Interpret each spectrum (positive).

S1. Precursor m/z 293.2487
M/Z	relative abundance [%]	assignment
81.070	69	C6H9+
93.071	11	C7H9+
95.088	43
109.102	51	C8H13+
121.103	18
123.119	41	C9H15+
131.092	10
135.118	11	C10H15+
137.135	18	C10H17+
173.136	16
191.144	18	C13H19O+
243.213	27	C18H27+
261.222	36	C18H29O+
293.250	100	C19H33O2+ (precursor)
What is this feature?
Tentatively the lipid FA 18:3 methyl ester (C19H32O2, [M+H]+). Estimated probability 0.51. Observed at 8.4 min.

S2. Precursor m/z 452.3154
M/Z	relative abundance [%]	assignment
84.083	11
98.982	14
140.065	15
184.071	10
200.108	11
207.985	11
280.302	93	C19H38N+
281.310	18
298.313	37	C19H40NO+
333.237	11
397.233	24
434.296	22
449.284	11
452.314	100	C22H47NO6P+ (precursor)
What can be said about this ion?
Ion formula probably C22H47NO6P+. Estimated probability 0.57. Observed at 7.9 min.

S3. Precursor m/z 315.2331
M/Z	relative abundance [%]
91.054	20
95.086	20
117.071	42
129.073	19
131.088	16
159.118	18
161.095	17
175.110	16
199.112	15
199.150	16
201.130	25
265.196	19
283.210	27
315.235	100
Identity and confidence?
Composition C21H31O2+; not identified further. Observed at 8.3 min.

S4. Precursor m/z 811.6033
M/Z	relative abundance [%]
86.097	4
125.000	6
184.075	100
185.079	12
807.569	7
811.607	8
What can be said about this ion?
Likely the lipid PC 38:4 (C46H84NO8P, [M+H]+). The selected precursor is its M+1 isotope peak. Estimated probability 0.72. Observed at 8.1 min.

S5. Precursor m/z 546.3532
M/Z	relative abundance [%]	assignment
86.098	13	C5H12N+
104.110	5
124.999	4
146.982	50	C2H5NaO4P+
184.073	12
285.279	6	C18H37O2+
341.304	38	C21H41O3+
342.312	10
487.282	25	C23H45NaO7P+
488.281	5	C22H44NNaO7P+
543.347	12
543.841	10
544.345	6
546.354	100	C26H54NNaO7P+ (precursor)
Which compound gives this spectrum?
Likely the lipid LPC 18:0 (C26H54NO7P, [M+Na]+). Estimated probability 0.73. Observed at 8.0 min.

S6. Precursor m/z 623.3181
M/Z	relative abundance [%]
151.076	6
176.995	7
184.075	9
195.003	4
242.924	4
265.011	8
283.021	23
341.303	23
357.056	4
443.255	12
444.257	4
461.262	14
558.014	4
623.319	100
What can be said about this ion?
Mass differences fit C6H10O5 to 461.262, C6H12O6 to 443.255. Observed at 8.1 min.

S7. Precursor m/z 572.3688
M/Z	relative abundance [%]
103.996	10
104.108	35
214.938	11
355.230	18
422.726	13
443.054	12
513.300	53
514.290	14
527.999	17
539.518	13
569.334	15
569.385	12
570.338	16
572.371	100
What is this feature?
Composition C28H56NNaO7P+; not identified further. A better scan would help confirm this. Observed at 8.4 min.

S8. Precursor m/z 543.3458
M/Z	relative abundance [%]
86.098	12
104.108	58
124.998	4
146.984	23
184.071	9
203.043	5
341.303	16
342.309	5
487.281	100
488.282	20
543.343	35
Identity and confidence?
Fragments with one fitting formula: 104.108 C5H14NO+, 86.098 C5H12N+. Often a marker: 104.108 (choline); isomers are possible. Observed at 8.2 min.

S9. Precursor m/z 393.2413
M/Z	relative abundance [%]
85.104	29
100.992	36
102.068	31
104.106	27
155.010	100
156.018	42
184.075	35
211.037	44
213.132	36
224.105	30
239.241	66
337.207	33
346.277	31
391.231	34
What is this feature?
Fragments with one fitting formula: 104.106 C5H14NO+. Often a marker: 104.106 (choline); isomers are possible. Observed at 8.1 min.

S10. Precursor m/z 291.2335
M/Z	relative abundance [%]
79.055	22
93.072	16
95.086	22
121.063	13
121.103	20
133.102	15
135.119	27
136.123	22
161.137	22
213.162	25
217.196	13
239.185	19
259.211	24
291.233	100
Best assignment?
Composition C19H31O2+; not identified further. Observed at 8.3 min.

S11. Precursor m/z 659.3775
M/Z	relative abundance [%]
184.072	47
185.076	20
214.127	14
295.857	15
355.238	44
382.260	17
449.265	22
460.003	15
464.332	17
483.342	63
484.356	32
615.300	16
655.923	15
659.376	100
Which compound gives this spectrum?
Mass differences fit C6H8O6 to 483.342. Observed at 8.4 min.

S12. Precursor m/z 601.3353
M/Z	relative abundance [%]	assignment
155.013	9
341.307	100	C21H41O3+
342.310	25
343.313	4
565.316	8	C27H50O10P+
583.324	15	C27H52O11P+
584.330	4
Identity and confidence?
Likely the lipid LPI 18:0 (C27H53O12P, [M+H]+). Estimated probability 0.79. Observed at 8.2 min.

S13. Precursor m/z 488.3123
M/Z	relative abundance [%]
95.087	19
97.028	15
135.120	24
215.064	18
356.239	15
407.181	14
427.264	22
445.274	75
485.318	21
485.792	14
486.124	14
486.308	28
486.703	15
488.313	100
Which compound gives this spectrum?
Ion formula probably C23H48NNaO6P+. A better scan would help confirm this. Observed at 8.4 min.

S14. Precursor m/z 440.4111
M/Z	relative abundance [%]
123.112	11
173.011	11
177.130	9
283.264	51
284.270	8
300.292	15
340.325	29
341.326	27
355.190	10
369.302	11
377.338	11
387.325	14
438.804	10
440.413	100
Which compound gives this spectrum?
Ion formula probably C27H54NO3+. A better scan would help confirm this. Observed at 8.2 min.

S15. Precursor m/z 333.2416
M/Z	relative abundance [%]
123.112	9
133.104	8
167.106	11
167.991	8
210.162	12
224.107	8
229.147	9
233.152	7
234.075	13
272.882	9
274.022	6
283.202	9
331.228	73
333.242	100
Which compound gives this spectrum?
Ion formula probably C21H33O3+. This ion alone may not settle the call. Observed at 8.4 min.

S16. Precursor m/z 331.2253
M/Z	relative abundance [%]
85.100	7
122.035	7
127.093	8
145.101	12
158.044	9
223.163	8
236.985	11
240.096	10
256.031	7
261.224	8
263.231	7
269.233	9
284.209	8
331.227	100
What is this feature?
Composition C19H32NaO3+; not identified further. This ion alone may not settle the call. Observed at 8.2 min.

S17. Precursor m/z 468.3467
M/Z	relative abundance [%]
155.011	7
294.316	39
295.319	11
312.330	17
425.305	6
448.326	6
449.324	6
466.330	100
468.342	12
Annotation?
Composition C23H51NO6P+; not identified further. Observed at 8.3 min.

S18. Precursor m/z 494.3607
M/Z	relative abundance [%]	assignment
86.061	12	C4H8NO+
86.096	5	C5H12N+
98.985	5	H4O4P+
104.108	42	C5H14NO+
125.003	15
141.165	4	C10H21+
166.055	5
181.025	5
184.075	54
240.105	19
253.229	4
419.915	4
492.340	4
494.363	100	C25H53NO6P+ (precursor)
What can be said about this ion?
C25H53NO6P+; most likely C25H52NO6P as [M+H]+. No structure assigned. Class: Glycerophospholipids. Estimated probability 0.92. Observed at 7.9 min.

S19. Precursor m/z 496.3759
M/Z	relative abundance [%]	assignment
86.061	6	C4H8NO+
95.089	5
104.107	39	C5H14NO+
124.999	9
181.026	7	C5H10O5P+
184.074	66	C5H15NO4P+
185.074	5
240.099	15	C8H19NO5P+
493.299	8
494.362	100
496.375	38	C25H55NO6P+ (precursor)
Annotation?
Composition C25H55NO6P+; not identified further. Class: Glycerophospholipids. Estimated probability 0.99. Observed at 8.0 min.

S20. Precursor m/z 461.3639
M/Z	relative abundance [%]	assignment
155.010	8
165.093	100	C10H13O2+
166.096	10
287.247	4
291.269	4	C20H35O+
294.316	26
312.324	7
442.290	4
459.252	9
What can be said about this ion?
Tentatively 13'-carboxy-alpha-tocopherol, Cc1c(C)c2c(c(C)c1O)CCC(C)(CCCC(C)CCCC(C)CCCC(C)C(=O)O)O2 or a related isomer (C29H48O4, [M+H]+). Class: Prenol lipids. Estimated probability 0.68. Observed at 8.4 min.
Structure candidates for C29H48O4 [M+H]+, most likely first: 13'-carboxy-alpha-tocopherol, Cc1c(C)c2c(c(C)c1O)CCC(C)(CCCC(C)CCCC(C)CCCC(C)C(=O)O)O2, p=68%; something else, p=32%

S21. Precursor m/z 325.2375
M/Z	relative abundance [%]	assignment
91.056	5
95.085	13	C7H11+
99.082	7	C6H11O+
131.087	6	C10H11+
153.092	9	C9H13O2+
204.135	7
265.162	6
275.203	19	C18H27O2+
291.169	8
293.214	100	C18H29O3+
293.271	6
294.214	10
323.268	6
325.238	24	C19H33O4+ (precursor)
What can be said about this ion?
C19H33O4+; most likely C19H32O4 as [M+H]+. No structure assigned. Estimated probability 0.78. Observed at 8.3 min.

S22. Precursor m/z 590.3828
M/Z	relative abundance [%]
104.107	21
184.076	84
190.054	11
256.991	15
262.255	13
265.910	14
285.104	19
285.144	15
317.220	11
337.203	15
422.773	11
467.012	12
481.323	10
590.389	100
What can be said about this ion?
Tentatively the lipid PC 22:2 (C30H56NO8P, [M+H]+). Observed at 7.9 min.

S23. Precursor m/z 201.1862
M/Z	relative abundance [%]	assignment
83.050	6	C5H7O+
83.092	8
85.101	10	C6H13+
89.060	22
95.087	10	C7H11+
97.101	11	C7H13+
98.997	8
103.077	13	C5H11O2+
116.000	5
116.955	5
137.965	5
193.947	5
197.021	6
201.186	100	C12H25O2+ (precursor)
Identity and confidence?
C12H25O2+; most likely C12H24O2 as [M+H]+. No structure assigned. Estimated probability 0.77. Observed at 7.8 min.

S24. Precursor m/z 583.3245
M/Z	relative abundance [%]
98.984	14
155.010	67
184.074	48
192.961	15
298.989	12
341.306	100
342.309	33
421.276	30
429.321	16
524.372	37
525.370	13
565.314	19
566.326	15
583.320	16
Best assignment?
Mass differences fit H2O to 565.314. Observed at 8.2 min.

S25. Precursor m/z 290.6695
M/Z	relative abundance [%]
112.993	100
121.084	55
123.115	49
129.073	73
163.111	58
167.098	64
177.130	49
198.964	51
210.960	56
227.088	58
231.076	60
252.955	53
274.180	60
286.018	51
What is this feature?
No annotation. Observed at 8.2 min.

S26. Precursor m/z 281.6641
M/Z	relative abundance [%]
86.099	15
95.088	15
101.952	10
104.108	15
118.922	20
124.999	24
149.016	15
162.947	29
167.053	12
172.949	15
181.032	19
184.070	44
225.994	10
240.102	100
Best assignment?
Not annotated. Observed at 8.0 min.

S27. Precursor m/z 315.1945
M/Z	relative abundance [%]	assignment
117.072	31	C9H9+
119.088	8
121.102	7	C9H13+
133.100	6
159.120	8
166.080	8
171.129	7
187.152	10
195.117	11
235.171	7	C15H23O2+
265.192	12
283.211	18
284.213	9
315.195	100	C18H28NaO3+ (precursor)
Best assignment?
Ion formula probably C18H28NaO3+. This ion alone may not settle the call. Estimated probability 0.76. Observed at 8.1 min.

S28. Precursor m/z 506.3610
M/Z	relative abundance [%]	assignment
86.099	17
104.108	42	C5H14NO+
125.000	36	C2H6O4P+
164.011	10	C4H7NO4P+
166.067	8	C12H8N+
181.025	7
184.073	69	C5H15NO4P+
240.102	8
341.305	21	C21H41O3+
342.309	7
443.297	6	C24H44O5P+
503.354	19
504.304	22
506.360	100	C26H53NO6P+ (precursor)
Annotation?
Likely the lipid LPC O-18:2 (C26H52NO6P, [M+H]+). Estimated probability 0.75. Observed at 7.9 min.

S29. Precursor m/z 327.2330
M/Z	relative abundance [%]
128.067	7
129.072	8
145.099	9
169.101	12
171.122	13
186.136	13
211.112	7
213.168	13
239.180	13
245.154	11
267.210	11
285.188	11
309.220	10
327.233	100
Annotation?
Composition C22H31O2+; not identified further. Observed at 8.0 min.

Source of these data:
Organism: Homo sapiens
Acquired on: maXis 4G
Preparation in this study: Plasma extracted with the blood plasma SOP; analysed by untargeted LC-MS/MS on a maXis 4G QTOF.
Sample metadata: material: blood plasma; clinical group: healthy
Data set: Nobel twin study blood plasma
